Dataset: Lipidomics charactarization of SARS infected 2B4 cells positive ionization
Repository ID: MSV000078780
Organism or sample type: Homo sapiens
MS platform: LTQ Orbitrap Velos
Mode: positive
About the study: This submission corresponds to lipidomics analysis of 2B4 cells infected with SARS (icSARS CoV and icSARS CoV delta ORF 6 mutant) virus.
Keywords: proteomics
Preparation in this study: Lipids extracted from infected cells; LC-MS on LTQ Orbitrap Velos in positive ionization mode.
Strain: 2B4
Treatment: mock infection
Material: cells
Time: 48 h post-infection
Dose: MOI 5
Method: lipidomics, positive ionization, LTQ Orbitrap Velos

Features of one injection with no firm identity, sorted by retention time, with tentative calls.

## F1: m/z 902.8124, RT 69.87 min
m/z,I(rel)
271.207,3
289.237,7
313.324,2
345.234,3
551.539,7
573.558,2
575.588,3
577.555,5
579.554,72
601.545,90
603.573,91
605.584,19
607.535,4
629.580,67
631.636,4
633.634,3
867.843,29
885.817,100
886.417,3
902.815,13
Best ion formula, uncertain: C57H108NO6+.

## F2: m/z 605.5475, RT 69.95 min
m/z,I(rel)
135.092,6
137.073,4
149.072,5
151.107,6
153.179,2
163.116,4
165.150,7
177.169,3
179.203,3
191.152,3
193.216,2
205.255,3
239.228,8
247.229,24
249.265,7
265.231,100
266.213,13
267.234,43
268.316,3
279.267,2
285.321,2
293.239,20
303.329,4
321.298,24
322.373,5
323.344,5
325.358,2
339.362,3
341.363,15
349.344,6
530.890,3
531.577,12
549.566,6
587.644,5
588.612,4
Ion formula C39H73O4+; adduct and structure open. A better scan would help confirm this.

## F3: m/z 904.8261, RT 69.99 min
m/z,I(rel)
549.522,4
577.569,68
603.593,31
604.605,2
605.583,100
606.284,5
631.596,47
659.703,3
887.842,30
Best ion formula, uncertain: C57H110NO6+.

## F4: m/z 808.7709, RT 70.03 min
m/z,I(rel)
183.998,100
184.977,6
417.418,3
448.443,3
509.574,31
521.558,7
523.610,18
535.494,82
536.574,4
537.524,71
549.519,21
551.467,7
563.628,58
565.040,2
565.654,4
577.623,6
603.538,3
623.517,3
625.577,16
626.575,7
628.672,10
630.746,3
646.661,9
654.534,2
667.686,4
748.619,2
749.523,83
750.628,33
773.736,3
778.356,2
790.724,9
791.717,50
Best ion formula, uncertain: C51H102NO5+.

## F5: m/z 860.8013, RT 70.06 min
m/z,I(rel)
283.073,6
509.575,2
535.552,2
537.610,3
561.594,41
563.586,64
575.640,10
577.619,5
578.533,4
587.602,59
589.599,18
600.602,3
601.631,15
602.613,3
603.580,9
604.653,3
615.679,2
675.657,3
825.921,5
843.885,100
Best ion formula, uncertain: C55H106NO5+. A better scan would help confirm this.

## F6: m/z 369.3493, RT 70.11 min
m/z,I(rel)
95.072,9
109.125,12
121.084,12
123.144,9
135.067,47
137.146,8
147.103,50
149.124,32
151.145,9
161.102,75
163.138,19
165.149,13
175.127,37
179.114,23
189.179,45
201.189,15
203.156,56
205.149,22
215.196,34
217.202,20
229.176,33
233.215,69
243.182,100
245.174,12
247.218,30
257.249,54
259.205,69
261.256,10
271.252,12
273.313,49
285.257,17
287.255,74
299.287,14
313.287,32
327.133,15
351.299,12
Ion formula C27H45+; adduct and structure open. A better scan would help confirm this. Some main peaks are unassigned, so the spectrum may be mixed.

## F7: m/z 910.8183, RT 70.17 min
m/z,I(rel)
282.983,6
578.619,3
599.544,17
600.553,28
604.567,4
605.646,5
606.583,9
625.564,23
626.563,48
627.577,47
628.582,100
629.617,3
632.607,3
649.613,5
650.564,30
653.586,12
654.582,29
Best ion formula, uncertain: C59H108NO5+. A better scan would help confirm this. (p = 0.76).
Peak assignments: 600.553 C36H74NO5+ | 626.563 C42H74O3+• | 628.582 C38H78NO5+ | 653.586 C44H77O3+

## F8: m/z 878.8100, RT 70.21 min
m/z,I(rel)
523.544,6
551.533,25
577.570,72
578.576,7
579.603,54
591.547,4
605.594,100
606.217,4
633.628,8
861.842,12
Best ion formula, uncertain: C55H108NO6+. A better scan would help confirm this.

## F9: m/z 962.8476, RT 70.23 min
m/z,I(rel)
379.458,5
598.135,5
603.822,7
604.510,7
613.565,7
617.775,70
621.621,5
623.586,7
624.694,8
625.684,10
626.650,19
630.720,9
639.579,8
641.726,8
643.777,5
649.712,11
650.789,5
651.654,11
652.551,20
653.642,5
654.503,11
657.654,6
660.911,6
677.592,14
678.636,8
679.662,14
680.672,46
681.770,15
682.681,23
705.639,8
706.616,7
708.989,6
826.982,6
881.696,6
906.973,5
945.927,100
Best ion formula, uncertain: C63H112NO5+. Another ion of the same compound would help confirm this.

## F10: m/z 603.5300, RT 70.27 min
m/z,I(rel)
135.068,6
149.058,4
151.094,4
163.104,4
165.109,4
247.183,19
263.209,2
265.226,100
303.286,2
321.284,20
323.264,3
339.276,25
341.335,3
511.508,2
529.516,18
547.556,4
Ion formula C39H71O4+; adduct and structure open. A better scan would help confirm this. Some main peaks are unassigned, so the spectrum may be mixed.

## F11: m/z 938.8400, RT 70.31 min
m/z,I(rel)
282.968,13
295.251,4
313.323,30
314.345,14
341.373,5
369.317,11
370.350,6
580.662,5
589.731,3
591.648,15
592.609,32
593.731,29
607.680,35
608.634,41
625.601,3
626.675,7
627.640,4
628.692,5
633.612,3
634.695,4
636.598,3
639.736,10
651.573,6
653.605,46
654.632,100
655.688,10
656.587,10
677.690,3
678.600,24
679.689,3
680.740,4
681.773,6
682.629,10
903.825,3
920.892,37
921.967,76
Best ion formula, uncertain: C61H110NO5+. The selected precursor is its M+2 isotope peak.

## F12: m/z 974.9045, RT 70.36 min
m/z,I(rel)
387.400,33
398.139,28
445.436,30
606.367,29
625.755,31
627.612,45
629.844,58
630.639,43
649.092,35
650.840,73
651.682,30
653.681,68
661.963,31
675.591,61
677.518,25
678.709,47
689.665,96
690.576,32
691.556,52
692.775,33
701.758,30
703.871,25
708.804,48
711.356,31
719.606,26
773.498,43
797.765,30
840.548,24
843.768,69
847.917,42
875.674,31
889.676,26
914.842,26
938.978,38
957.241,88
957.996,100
Best ion formula, uncertain: C62H120NO6+.

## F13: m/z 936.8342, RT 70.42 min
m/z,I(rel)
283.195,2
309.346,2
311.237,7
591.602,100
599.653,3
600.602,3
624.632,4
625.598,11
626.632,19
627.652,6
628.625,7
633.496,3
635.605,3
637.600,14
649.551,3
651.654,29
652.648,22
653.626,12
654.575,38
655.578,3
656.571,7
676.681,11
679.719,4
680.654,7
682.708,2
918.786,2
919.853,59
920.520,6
Best ion formula, uncertain: C61H110NO5+. A better scan would help confirm this.

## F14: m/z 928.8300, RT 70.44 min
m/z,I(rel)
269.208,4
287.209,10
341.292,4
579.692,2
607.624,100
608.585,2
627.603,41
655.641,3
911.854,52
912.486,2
Best ion formula, uncertain: C59H110NO6+. (p = 0.85).
Peak assignments: 627.603 C43H79O2+

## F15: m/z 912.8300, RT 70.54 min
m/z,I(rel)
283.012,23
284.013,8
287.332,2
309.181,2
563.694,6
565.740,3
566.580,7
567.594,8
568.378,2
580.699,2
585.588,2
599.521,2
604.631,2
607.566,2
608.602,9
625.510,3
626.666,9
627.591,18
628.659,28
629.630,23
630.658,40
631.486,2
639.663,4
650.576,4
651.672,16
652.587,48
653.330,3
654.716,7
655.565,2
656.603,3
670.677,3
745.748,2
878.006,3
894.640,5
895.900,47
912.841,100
Best ion formula, uncertain: C59H110NO5+. A better scan would help confirm this.

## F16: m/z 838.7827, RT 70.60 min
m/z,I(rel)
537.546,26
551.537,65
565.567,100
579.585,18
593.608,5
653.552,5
Best ion formula, uncertain: C52H104NO6+. A better scan would help confirm this.
